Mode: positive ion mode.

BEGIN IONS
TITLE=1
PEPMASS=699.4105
105.0331 2 C7H5O+
111.0444 2 C6H7O2+
177.0891 8
178.0917 1
179.0945 1
273.1707 1 C14H25O5+
309.2749 2
345.1296 1
355.2766 2 C19H40NaO4+
356.2877 2
377.1909 2
399.1793 1
523.3115 1
545.2285 1 C27H38NaO10+
577.3710 1
695.4498 1
696.4478 2
699.4055 100 C38H60NaO10+ (precursor)
END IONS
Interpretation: Best ion formula, uncertain: C38H60NaO10+. This ion alone may not settle the call. Confidence 0.73. Elutes at 510 s.

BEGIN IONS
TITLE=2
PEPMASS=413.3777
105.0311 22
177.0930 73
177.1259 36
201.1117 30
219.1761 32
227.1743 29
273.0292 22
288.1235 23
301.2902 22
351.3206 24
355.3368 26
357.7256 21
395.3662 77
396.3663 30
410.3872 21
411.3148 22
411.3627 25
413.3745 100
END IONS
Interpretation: Best ion formula, uncertain: C29H49O+. Elutes at 510 s.

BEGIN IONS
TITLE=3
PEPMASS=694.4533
101.0596 6 C5H9O2+
105.0331 24 C7H5O+
111.0432 9 C6H7O2+
177.0896 100 C11H13O2+
178.0923 14
191.1025 5
201.1066 6
355.2817 50 C21H39O4+
356.2874 10
377.1925 42 C21H29O6+
378.1970 12
379.1936 6 C17H31O9+
505.2382 6
555.3871 13 C31H55O8+
556.3870 10 C30H54NO8+
677.4258 16 C38H61O10+ loss of NH3
691.4958 8
694.4482 28 C38H64NO10+ (precursor)
END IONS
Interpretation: Likely formula C38H60O10 ([M+NH4]+, ion C38H64NO10+). Confidence 0.73. Elutes at 511 s.

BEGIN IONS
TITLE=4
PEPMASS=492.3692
105.0319 51 C7H5O+
109.1011 15 C8H13+
110.1002 10
143.1077 14 C8H15O2+
177.0894 100 C11H13O2+
178.0938 23
211.1723 10
217.2010 10
227.1636 14 C13H23O3+
245.2191 11
263.2300 12
335.2976 19
353.3009 26 C22H41O3+
354.3082 14
355.2158 14
449.3813 14
450.2864 15
489.3653 12
END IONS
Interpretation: Best ion formula, uncertain: C29H50NO5+. Confidence 0.61. Elutes at 511 s.

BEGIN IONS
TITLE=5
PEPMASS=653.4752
201.1254 13 C14H17O+
219.1398 9
228.1353 22 C15H18NO+
229.1221 9 C15H17O2+
246.1497 28 C15H20NO2+
247.1309 18 C15H19O3+
261.1076 23
274.1439 13 C16H20NO3+
292.1541 86 C16H22NO4+
293.1567 16
310.1635 35 C16H24NO5+
337.1044 17
352.1734 100 C18H26NO6+
353.1788 22
464.2988 30 C26H42NO6+
465.3000 16
576.4224 12 C34H58NO6+ loss of C2H7NO2
653.4749 15 C36H65N2O8+ (precursor)
END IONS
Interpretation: Best ion formula, uncertain: C36H65N2O8+. This scan alone may not settle the call. Confidence 0.69. Elutes at 512 s.

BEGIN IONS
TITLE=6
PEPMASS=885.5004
105.0326 4 C7H5O+
129.0527 2
177.0903 9 C11H13O2+
341.2709 3
369.1521 2
377.1891 3
378.1942 3
509.3092 3
545.2327 5
563.3544 2
572.3895 3
599.2857 2
745.3440 3 C37H54NaO14+
763.4529 2
764.4563 2
881.5431 3
882.5444 3
885.4979 100 C47H74NaO14+ (precursor)
END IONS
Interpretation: Best ion formula, uncertain: C47H74NaO14+. Confidence 0.59. Elutes at 513 s.

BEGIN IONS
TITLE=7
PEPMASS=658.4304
145.0661 7
147.0800 6 C10H11O+
155.0839 6
170.0952 6 C12H12N+
201.1252 8
227.1278 9 C12H19O4+
267.1577 6
292.1501 7
295.2218 7
313.2689 12 C19H37O3+
367.2076 10
483.3606 7
589.4787 7
607.4896 7
623.4691 9
625.4983 9
626.5015 10
658.4276 100 C36H61NNaO8+ (precursor)
END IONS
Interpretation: Best ion formula, uncertain: C36H61NNaO8+. This ion alone may not settle the call. Confidence 0.62. Elutes at 514 s.

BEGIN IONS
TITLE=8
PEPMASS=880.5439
101.0605 7 C5H9O2+
105.0327 21 C7H5O+
111.0428 15 C6H7O2+
123.0424 7 C7H7O2+
177.0901 57 C11H13O2+
178.0935 7
201.1105 12 C10H17O4+
341.2657 39 C20H37O4+
342.2709 7
377.1950 23 C21H29O6+
378.1981 8
541.3709 16 C30H53O8+
542.3751 8
545.2324 9
577.2985 13 C31H45O10+
599.2831 8
863.5114 10 C47H75O14+ loss of NH3
880.5410 100 C47H78NO14+ (precursor)
END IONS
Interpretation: Likely formula C47H74O14 ([M+NH4]+, ion C47H78NO14+). Confidence 0.82. Elutes at 514 s.

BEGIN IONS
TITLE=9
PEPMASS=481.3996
93.0686 4
118.0628 3
121.0994 3
148.1101 8 C10H14N+
149.0215 5 C8H5O3+
150.0903 5 C9H12NO+
175.0141 4
194.1163 6 C11H16NO2+
204.1001 5 C12H14NO2+
222.1116 100 C12H16NO3+
223.1147 17
240.1210 34 C12H18NO4+
241.1259 4
334.2356 11
352.2445 9 C20H34NO4+
353.2559 4
464.3734 8 C28H50NO4+ loss of NH3
479.3647 7
END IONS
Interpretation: Likely formula C28H49NO4 ([M+NH4]+, ion C28H53N2O4+). Class: Fatty Acyls. This scan alone may not settle the call. Confidence 0.78. Elutes at 515 s.

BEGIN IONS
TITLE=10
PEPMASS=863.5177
101.0592 6 C5H9O2+
105.0325 21 C7H5O+
111.0424 18 C6H7O2+
129.0541 10 C6H9O3+
177.0899 100 C11H13O2+
178.0921 14
183.1001 9 C10H15O3+
341.2661 79 C20H37O4+
342.2668 17
377.1956 55 C21H29O6+
378.2002 10
541.3734 39 C30H53O8+
542.3732 19
577.3010 33 C31H45O10+
578.3004 13
669.4150 8 C36H61O11+
741.4781 14 C40H69O12+
861.5922 8
END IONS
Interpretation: Best ion formula, uncertain: C47H75O14+. This ion alone may not settle the call. Confidence 0.72. Elutes at 516 s.

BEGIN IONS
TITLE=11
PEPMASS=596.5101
105.0299 20
109.1053 9
177.0906 49 C11H13O2+
177.1145 9
255.2287 55 C16H31O2+
257.2363 11
279.0873 10
327.1996 15 C14H31O8+
327.2392 9
341.3436 9
377.1927 18
385.3696 11
491.4261 12 C28H59O6+
579.4806 100 C32H67O8+ loss of NH3
580.4828 34
581.4977 14
593.4052 9
596.5083 98 C32H70NO8+ (precursor)
END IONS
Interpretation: Likely formula C32H66O8 ([M+NH4]+, ion C32H70NO8+). Class: Organooxygen compounds. This scan alone may not settle the call. Confidence 0.88. Elutes at 517 s.
Possible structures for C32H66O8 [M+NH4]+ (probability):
  CCCCCCCCCCCCCCCCCCOCCOCCOCCOCCOCCOCCOCCO, p=38%
  other, p=62%

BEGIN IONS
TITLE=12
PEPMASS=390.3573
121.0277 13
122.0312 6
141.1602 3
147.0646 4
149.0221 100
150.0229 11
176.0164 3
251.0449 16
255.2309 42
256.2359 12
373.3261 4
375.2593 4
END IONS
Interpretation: Ion formula C22H48NO4+; adduct and structure open. Elutes at 517 s.

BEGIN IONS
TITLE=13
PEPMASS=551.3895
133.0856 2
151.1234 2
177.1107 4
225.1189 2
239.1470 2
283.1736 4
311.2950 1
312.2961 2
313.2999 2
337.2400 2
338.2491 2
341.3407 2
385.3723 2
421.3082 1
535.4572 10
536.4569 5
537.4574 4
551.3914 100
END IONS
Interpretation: Ion formula C30H56NaO7+; adduct and structure open. This ion alone may not settle the call. Elutes at 517 s.

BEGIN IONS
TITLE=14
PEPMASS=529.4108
101.0599 22 C5H9O2+
123.0808 18 C8H11O+
177.0905 19 C11H13O2+
193.1172 19
209.1161 39 C12H17O3+
227.1247 24 C12H19O4+
251.0622 19
273.1695 33 C14H25O5+
311.2934 100 C20H39O2+
312.2953 37
329.2996 31 C20H41O3+
463.3114 18
493.3863 67 C30H53O5+ loss of 2 H2O
494.3887 24
495.3934 25
511.3979 45 C30H55O6+ loss of H2O
512.4087 16
527.3328 37
END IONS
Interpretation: Best ion formula, uncertain: C30H57O7+. Confidence 0.58. Elutes at 518 s.
Possible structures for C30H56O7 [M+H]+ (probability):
  Cryptocaryol A, CCCCCCCCCCCCCCCC(O)CC(O)CC(O)CC(O)CC(O)CC1CC=CC(=O)O1, p=38%
  CCC(C)C(C(C)C)C(C(=O)O)C(O)(C(=O)O)C(C(=O)O)(C(C(C)C)C(C)CC)C(C(C)C)C(C)CC, p=4%
  other, p=58%

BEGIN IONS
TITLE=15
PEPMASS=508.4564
98.9836 15
131.1056 18 C7H15O2+
133.0857 12
141.1647 10 C10H21+
177.0907 9
177.1110 14
209.1158 10
229.0770 9
239.1459 48 C10H23O6+
243.0961 12
297.3152 10
341.3431 9
369.2396 29
464.2906 10
491.4281 100 C28H59O6+ loss of NH3
492.4309 31
493.4392 11
508.4510 14 C28H62NO6+ (precursor)
END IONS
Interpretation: [M+NH4]+ of C28H58O6; a weak lead is 2-[2-[2-[2-(2-octadecoxyethoxy)ethoxy]ethoxy]ethoxy]ethanol, CCCCCCCCCCCCCCCCCCOCCOCCOCCOCCOCCO or something close to it. Class: Organooxygen compounds. This scan alone may not settle the call. Confidence 0.50. Elutes at 519 s.
Possible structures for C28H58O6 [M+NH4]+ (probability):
  2-[2-[2-[2-(2-octadecoxyethoxy)ethoxy]ethoxy]ethoxy]ethanol, CCCCCCCCCCCCCCCCCCOCCOCCOCCOCCOCCO, p=40%
  other, p=60%

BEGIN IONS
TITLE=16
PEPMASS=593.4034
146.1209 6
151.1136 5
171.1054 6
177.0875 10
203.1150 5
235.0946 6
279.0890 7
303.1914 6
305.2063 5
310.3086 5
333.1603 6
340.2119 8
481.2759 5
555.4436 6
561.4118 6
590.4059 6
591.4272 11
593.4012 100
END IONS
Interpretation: Best ion formula, uncertain: C32H58NaO8+. This ion alone may not settle the call. Elutes at 519 s.

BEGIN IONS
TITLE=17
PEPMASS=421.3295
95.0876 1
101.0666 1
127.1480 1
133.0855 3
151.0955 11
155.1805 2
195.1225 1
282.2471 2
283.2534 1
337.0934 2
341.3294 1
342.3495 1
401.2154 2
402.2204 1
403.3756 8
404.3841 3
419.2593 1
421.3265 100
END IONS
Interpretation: Ion formula C24H46NaO4+; adduct and structure open. This ion alone may not settle the call. Elutes at 521 s.

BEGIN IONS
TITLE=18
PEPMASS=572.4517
101.0570 12
111.0436 15 C6H7O2+
117.0942 4
117.9606 4
129.0547 15 C6H9O3+
173.1541 5 C10H21O2+
185.1280 4
201.1124 34 C10H17O4+
289.2372 6 C16H33O4+
313.2354 100 C18H33O4+
314.2382 29
329.1570 7
330.1587 4
337.3084 10 C22H41O2+
366.1336 4
459.2840 5
537.4194 4
556.4437 5
END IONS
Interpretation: Likely formula C32H58O7 ([M+NH4]+, ion C32H62NO7+). This scan alone may not settle the call. Confidence 0.89. Elutes at 522 s.

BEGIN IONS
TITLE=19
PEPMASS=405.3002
93.0303 3
121.0269 9 C7H5O2+
128.0643 3
141.1571 4
149.0220 100 C8H5O3+
150.0265 13
151.0219 6
155.0096 4
167.0342 7 C8H7O4+
247.1286 4
265.1436 7 C15H21O4+
363.3087 3
403.2994 4
END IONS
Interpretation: Likely formula C25H40O4 ([M+H]+, ion C25H41O4+). Class: Benzene and substituted derivatives. Confidence 0.89. Elutes at 523 s.
Possible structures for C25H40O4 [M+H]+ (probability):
  2-O-decan-2-yl 1-O-heptyl benzene-1,2-dicarboxylate, CCCCCCCCC(C)OC(=O)c1ccccc1C(=O)OCCCCCCC, p=8%
  1-O-heptyl 2-O-(8-methylnonyl) benzene-1,2-dicarboxylate, CCCCCCCOC(=O)c1ccccc1C(=O)OCCCCCCCC(C)C, p=4%
  other, p=88%

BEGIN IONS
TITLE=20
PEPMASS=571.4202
115.1111 23 C7H15O+
117.0886 14 C6H13O2+
173.1520 47 C10H21O2+
177.0942 14
185.1335 19 C14H17+
201.1118 17 C10H17O4+
202.1189 16
211.0569 19 C10H11O5+
231.1922 20 C13H27O3+
289.2413 13
309.2834 19
313.2335 49 C18H33O4+
314.2426 19
337.3086 100 C22H41O2+
338.3125 35
349.2615 14
439.2606 15
465.3612 14
END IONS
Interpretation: Best ion formula, uncertain: C32H59O8+. This scan alone may not settle the call. Confidence 0.71. Elutes at 525 s.

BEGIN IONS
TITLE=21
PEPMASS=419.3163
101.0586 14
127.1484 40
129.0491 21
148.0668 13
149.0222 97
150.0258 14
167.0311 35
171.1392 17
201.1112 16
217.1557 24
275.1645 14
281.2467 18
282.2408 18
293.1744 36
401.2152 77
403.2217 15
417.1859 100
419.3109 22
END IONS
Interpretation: Best ion formula, uncertain: C26H43O4+. This scan alone may not settle the call. Elutes at 526 s.

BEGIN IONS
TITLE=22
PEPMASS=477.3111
105.0363 1
163.0710 1
175.0140 2
176.0121 3
177.0240 1
196.9958 4 C6H7NaO4P+
198.0021 1
240.1422 1
267.1252 1
296.2936 1
307.8062 1
317.1736 1
337.1514 23 C16H27NaO4P+
338.1530 3
355.1647 1
475.2854 2
475.3716 8
477.3098 100 C26H47NaO4P+ (precursor)
END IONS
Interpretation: Likely formula C26H47O4P ([M+Na]+, ion C26H47NaO4P+). Confidence 0.90. Elutes at 528 s.
Possible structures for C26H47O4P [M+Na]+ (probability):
  bis(8-methylnonyl) phenyl phosphate, CC(C)CCCCCCCOP(=O)(OCCCCCCCC(C)C)Oc1ccccc1, p=41%
  didecyl phenyl phosphate, CCCCCCCCCCOP(=O)(OCCCCCCCCCC)Oc1ccccc1, p=22%
  (4-hydroxyphenyl) bis(8-methylnonyl) phosphite, CC(C)CCCCCCCOP(OCCCCCCCC(C)C)Oc1ccc(O)cc1, p=5%
  other, p=32%

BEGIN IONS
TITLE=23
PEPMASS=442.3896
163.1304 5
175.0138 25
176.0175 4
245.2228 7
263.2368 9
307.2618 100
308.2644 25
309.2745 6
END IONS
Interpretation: Likely formula C26H48O4 ([M+NH4]+, ion C26H52NO4+). Some main peaks are unassigned, so the spectrum may be mixed. Elutes at 528 s.

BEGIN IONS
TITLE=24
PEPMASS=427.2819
100.9667 2
107.0838 2
109.1004 2 C8H13+
127.0729 2
137.1289 2
175.1429 2
179.1772 2
223.1632 2 C12H24NaO2+
229.1518 2
245.2268 3 C18H29+
263.2329 2
265.2148 2
307.2611 22
308.2682 7
385.2888 2
396.3091 2
409.3422 2
427.2804 100 C25H40NaO4+ (precursor)
END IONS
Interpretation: Likely formula C25H40O4 ([M+Na]+, ion C25H40NaO4+). Class: Benzene and substituted derivatives. This ion alone may not settle the call. Confidence 0.78. Elutes at 528 s.

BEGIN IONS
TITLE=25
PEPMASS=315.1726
105.0318 11 C7H5O+
149.0589 22
150.0591 7
175.0139 100 C6H8O4P+
176.0167 8
177.0889 11
193.0219 5
284.9871 3
289.9639 6
313.1571 13
END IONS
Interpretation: Likely formula C16H27O4P ([M+H]+, ion C16H28O4P+). Class: Organic phosphoric acids and derivatives. Confidence 0.77. Elutes at 530 s.
Possible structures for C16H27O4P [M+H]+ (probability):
  8-methylnonyl phenyl hydrogen phosphate, CC(C)CCCCCCCOP(=O)(O)Oc1ccccc1, p=22%
  decyl phenyl hydrogen phosphate, CCCCCCCCCCOP(=O)(O)Oc1ccccc1, p=16%
  (4-decylphenyl) dihydrogen phosphate, CCCCCCCCCCc1ccc(OP(=O)(O)O)cc1, p=6%
  dipentyl phenyl phosphate, CCCCCOP(=O)(OCCCCC)Oc1ccccc1, p=3%
  [2-(8-methylnonyl)phenyl] dihydrogen phosphate, CC(C)CCCCCCCc1ccccc1OP(=O)(O)O, p=3%
  other, p=50%

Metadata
Organism or sample type: Homo sapiens
Acquired on: maXis
Material: skin swab
Title: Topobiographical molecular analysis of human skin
